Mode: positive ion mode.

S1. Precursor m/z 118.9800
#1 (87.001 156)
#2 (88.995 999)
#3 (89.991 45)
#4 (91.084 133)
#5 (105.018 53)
Likely inorganic or metal-containing ion. This scan alone may not settle the call. Retention 13.0 min.

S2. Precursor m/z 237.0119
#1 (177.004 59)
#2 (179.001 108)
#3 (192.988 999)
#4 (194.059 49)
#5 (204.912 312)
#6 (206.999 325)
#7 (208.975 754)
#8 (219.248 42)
Likely inorganic or metal-containing ion. This scan alone may not settle the call. Retention 13.0 min.

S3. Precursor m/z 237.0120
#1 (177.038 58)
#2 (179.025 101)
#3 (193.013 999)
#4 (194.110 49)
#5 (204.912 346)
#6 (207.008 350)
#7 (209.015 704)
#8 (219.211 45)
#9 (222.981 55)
Likely inorganic or metal-containing ion. This scan alone may not settle the call. Retention 13.0 min.

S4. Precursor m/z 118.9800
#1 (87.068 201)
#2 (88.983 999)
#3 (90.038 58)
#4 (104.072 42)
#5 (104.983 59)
Likely inorganic or metal-containing ion. This scan alone may not settle the call. Retention 13.1 min.

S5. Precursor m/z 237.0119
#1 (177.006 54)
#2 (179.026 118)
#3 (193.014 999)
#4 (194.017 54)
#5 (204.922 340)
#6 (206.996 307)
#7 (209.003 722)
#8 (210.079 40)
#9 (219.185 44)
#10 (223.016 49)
Likely inorganic or metal-containing ion. This scan alone may not settle the call. Retention 13.1 min.

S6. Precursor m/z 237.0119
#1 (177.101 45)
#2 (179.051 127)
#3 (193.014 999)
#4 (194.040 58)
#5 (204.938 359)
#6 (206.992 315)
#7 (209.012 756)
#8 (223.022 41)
Likely inorganic or metal-containing ion. This scan alone may not settle the call. Retention 13.1 min.

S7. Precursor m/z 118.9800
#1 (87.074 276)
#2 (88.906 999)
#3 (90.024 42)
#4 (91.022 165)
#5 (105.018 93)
Likely inorganic or metal-containing ion. This scan alone may not settle the call. Retention 13.1 min.

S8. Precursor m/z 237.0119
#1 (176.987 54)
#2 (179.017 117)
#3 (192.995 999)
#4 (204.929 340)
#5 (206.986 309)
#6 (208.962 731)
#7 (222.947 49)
Likely inorganic or metal-containing ion. This scan alone may not settle the call. Retention 13.1 min.

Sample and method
Sample origin: Homo sapiens
Acquired on: LTQ Orbitrap Velos (Thermo Scientific)
Preparation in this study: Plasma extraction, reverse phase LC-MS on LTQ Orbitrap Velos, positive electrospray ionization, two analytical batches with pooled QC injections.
Run details: material: maternal plasma
Project: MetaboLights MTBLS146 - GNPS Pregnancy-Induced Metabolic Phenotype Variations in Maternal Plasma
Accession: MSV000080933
